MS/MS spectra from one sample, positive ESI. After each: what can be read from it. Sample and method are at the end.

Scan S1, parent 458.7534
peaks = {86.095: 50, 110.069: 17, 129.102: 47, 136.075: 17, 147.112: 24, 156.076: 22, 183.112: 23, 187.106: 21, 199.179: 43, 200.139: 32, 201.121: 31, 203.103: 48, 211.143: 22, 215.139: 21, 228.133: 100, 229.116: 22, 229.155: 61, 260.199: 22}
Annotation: By mass alone: 156.076 C6H10N3O2+, 147.112 C6H15N2O2+, 86.095 C5H12N+. Retention time: 220 s.

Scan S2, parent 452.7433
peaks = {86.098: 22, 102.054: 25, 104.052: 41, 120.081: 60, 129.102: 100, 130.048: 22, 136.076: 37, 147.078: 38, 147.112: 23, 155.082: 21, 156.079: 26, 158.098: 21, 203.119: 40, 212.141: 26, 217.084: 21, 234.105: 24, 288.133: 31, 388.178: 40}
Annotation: By mass alone: 136.076 C8H10NO+, 120.081 C8H10N+, 102.054 C4H8NO2+. Retention time: 219 s.

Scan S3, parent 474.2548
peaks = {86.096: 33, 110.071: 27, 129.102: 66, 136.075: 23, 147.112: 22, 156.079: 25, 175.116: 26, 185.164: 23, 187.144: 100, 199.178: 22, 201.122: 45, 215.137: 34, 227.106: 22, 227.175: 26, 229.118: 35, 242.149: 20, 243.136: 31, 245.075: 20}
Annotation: By mass alone: 147.112 C6H15N2O2+, 129.102 C6H13N2O+, 86.096 C5H12N+. Retention time: 232 s.

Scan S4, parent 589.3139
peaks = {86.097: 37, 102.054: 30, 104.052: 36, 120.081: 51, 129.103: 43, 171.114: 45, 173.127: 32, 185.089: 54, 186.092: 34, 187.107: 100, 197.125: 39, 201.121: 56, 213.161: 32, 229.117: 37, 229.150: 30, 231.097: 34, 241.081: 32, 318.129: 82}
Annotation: By mass alone: 129.103 C6H13N2O+, 120.081 C8H10N+, 102.054 C4H8NO2+, 86.097 C5H12N+. Retention time: 190 s.

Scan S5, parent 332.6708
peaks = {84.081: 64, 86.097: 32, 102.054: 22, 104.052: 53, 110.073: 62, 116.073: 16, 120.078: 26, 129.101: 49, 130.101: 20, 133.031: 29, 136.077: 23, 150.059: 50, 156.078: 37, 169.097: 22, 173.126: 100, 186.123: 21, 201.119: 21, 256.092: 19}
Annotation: By mass alone: 102.054 C4H8NO2+, 86.097 C5H12N+, 84.081 C5H10N+. Retention time: 217 s.

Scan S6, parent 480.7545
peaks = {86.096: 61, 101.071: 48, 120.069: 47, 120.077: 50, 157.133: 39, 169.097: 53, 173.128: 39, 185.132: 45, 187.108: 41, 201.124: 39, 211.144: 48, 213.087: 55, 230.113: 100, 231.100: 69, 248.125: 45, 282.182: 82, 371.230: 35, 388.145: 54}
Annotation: By mass alone: 101.071 C4H9N2O+, 86.096 C5H12N+. Retention time: 205 s.

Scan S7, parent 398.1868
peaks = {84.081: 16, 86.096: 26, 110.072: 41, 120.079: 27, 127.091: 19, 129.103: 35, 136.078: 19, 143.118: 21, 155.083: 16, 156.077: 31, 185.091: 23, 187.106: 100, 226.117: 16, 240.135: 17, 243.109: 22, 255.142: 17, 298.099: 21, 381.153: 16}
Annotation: By mass alone: 129.103 C6H13N2O+, 86.096 C5H12N+, 84.081 C5H10N+. Retention time: 159 s.

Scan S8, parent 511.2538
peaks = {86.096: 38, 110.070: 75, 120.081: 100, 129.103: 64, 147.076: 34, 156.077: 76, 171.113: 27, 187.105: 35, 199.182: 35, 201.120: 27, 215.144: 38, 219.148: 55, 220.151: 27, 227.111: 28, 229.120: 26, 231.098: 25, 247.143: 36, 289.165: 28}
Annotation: By mass alone: 129.103 C6H13N2O+, 120.081 C8H10N+, 110.070 C5H8N3+, 86.096 C5H12N+. Retention time: 221 s.

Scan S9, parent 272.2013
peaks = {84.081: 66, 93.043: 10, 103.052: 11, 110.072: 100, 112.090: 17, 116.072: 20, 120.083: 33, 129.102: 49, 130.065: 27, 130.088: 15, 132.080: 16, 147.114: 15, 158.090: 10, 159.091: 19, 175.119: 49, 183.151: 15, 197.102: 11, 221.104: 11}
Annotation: By mass alone: 132.080 C9H10N+, 130.065 C9H8N+, 84.081 C5H10N+. Retention time: 224 s.

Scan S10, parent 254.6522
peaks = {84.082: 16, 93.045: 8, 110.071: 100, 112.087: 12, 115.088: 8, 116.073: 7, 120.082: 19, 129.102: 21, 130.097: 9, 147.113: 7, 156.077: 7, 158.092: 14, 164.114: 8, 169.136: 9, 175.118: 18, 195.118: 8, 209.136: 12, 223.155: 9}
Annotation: Unassigned. Retention time: 200 s.

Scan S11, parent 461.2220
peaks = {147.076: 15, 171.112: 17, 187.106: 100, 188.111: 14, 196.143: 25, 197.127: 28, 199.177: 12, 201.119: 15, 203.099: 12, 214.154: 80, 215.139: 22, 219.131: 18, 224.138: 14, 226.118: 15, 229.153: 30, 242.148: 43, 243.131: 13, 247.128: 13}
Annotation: Unassigned. Retention time: 168 s.

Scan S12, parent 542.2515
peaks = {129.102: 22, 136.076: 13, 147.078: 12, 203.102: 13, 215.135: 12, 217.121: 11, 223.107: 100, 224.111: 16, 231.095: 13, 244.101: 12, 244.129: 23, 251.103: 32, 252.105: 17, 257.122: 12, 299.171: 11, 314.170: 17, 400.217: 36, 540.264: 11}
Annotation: By mass alone: 136.076 C8H10NO+. Retention time: 161 s.

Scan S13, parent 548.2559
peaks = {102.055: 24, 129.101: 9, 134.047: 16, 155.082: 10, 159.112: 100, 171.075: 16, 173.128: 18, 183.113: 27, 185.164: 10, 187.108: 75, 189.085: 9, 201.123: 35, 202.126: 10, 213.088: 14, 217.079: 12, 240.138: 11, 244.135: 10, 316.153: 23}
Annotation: By mass alone: 171.075 C7H11N2O3+, 102.055 C4H8NO2+. Retention time: 152 s.

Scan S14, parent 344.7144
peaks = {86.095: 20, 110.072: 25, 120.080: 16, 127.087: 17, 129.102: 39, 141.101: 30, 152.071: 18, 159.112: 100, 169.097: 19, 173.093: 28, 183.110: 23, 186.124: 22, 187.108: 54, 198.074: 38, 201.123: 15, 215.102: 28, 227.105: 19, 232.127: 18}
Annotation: By mass alone: 127.087 C6H11N2O+, 120.080 C8H10N+, 86.095 C5H12N+. Retention time: 177 s.

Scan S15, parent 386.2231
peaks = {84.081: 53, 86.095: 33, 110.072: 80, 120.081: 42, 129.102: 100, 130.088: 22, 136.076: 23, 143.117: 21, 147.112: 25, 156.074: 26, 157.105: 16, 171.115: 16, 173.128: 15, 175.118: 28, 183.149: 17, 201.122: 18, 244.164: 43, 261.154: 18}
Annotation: By mass alone: 147.112 C6H15N2O2+, 129.102 C6H13N2O+, 120.081 C8H10N+, 84.081 C5H10N+. Retention time: 233 s.

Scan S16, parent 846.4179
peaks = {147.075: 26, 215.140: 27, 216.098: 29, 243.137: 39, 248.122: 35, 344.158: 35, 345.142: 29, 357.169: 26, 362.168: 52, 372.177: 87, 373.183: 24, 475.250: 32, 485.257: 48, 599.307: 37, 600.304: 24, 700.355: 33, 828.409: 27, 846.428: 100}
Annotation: Mass differences fit H2O to 828.409. By mass alone: 147.075 C5H11N2O3+. Retention time: 178 s.

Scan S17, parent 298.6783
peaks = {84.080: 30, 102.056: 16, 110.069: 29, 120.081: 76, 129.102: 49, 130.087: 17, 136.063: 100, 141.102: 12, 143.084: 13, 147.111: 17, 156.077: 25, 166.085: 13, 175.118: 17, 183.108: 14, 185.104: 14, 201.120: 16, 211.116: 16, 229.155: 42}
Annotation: By mass alone: 84.080 C5H10N+. Retention time: 156 s.

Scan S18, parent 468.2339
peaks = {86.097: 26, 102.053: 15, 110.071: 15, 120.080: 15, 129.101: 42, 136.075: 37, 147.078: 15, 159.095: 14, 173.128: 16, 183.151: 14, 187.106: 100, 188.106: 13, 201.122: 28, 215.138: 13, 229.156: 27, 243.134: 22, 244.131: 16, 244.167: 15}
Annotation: By mass alone: 120.080 C8H10N+, 86.097 C5H12N+. Retention time: 217 s.

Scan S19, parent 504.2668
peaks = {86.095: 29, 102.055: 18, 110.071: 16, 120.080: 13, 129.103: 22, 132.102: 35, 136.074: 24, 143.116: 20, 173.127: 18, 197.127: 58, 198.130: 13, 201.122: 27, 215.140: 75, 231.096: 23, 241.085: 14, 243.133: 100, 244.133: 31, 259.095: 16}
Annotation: By mass alone: 132.102 C6H14NO2+, 120.080 C8H10N+, 102.055 C4H8NO2+, 86.095 C5H12N+. Retention time: 199 s.

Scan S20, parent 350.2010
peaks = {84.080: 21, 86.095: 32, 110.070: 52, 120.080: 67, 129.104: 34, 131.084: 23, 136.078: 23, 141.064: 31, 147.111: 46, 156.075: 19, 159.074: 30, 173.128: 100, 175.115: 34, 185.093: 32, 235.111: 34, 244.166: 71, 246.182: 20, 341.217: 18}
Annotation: By mass alone: 147.111 C6H15N2O2+, 120.080 C8H10N+, 110.070 C5H8N3+, 86.095 C5H12N+, 84.080 C5H10N+. Retention time: 172 s.

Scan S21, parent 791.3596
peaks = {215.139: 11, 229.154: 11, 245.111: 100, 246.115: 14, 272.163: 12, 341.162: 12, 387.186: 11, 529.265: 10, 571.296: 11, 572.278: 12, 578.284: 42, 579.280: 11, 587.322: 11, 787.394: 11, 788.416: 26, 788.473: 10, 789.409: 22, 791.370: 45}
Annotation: Unknown. Retention time: 206 s.

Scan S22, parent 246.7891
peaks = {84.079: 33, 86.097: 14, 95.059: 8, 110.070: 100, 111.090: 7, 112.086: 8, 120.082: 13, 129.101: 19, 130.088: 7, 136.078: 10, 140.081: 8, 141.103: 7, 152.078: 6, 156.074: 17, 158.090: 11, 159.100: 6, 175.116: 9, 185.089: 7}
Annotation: Unassigned. Retention time: 205 s.

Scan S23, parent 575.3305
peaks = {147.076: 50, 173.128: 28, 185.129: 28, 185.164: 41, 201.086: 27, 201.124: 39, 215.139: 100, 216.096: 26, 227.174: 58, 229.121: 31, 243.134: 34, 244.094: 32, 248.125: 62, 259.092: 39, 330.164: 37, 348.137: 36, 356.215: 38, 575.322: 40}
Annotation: Unassigned. Retention time: 185 s.

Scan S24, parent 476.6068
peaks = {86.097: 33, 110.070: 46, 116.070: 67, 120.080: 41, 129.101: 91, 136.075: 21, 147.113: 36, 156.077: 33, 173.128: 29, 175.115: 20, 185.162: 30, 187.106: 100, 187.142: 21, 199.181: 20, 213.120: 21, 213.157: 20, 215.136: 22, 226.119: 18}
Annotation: By mass alone: 116.070 C5H10NO2+, 110.070 C5H8N3+, 86.097 C5H12N+. Retention time: 237 s.

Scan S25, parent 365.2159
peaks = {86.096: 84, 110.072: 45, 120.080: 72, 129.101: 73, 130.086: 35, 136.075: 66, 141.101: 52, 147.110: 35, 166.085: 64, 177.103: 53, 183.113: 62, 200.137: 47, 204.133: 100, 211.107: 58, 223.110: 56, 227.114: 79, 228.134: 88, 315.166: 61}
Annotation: Possibly a dimer of the ion at 183.113. By mass alone: 120.080 C8H10N+, 86.096 C5H12N+. Retention time: 168 s.

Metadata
Source: Mus musculus
MS platform: maXis
Method: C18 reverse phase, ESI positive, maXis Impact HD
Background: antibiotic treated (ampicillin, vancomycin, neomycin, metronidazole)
Extract: methanol-water (7:3)
Material: duodenum
Treatment: gavage of Taurocholic acid
Health: healthy
Title: Antibiotic Mice All Tissue
